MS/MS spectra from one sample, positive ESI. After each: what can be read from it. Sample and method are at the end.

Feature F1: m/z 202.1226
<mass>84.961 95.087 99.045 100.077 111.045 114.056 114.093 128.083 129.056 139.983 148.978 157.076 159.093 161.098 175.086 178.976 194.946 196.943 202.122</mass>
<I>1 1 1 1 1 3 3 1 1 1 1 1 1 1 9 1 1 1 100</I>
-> Small ions: 95.087 C7H11+. No confident formula. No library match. RT = 93 s

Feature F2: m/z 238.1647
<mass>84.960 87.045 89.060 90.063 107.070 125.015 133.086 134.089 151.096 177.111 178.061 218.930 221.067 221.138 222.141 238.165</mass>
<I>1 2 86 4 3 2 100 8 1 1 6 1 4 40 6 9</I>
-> [M+NH4]+ of C10H20O5; best candidate, uncertain: 15-Crown-5, C1COCCOCCOCCOCCO1. RT = 95 s.
Chance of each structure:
15-Crown-5, C1COCCOCCOCCOCCO1 as [M+NH4]+ 59%
2-[2-[2-[2-(2-aminoethoxy)ethoxy]ethoxy]ethoxy]ethanol, NCCOCCOCCOCCOCCO as [M+H]+ 5%
none of these 36%
Peak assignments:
238.165 C10H24NO5+ precursor
221.138 C10H21O5+
89.060 C4H9O2+

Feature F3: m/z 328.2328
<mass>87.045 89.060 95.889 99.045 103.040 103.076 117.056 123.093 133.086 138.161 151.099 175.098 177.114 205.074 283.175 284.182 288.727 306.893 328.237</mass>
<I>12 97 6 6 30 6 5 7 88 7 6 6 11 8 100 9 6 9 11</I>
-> [M+NH4]+ of C14H30O7; best candidate, uncertain: CCOCCOCCOCCOCCOCCOCCO. Likely class: Organooxygen compounds. RT = 94 s.
Chance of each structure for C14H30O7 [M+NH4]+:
CCOCCOCCOCCOCCOCCOCCO 60%
none of these 40%
Peak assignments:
328.237 C14H34NO7+ precursor
283.175 C12H27O7+
177.114 C8H17O4+
175.098 C8H15O4+
117.056 C5H9O3+
103.076 C5H11O2+
103.040 C4H7O3+
99.045 C5H7O2+
89.060 C4H9O2+
87.045 C4H7O2+

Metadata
Organism or sample type: Homo sapiens
Mass spectrometer: Q Exactive
Preparation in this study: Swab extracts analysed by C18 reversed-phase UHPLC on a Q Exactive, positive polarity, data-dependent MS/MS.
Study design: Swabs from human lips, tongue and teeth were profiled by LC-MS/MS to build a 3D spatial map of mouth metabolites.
Material: mouth swab
Method: C18 RP-UHPLC, Q Exactive, positive mode
Dataset: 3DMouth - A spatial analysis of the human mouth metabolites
Keywords: Human, Swab, Mouth, Teeth
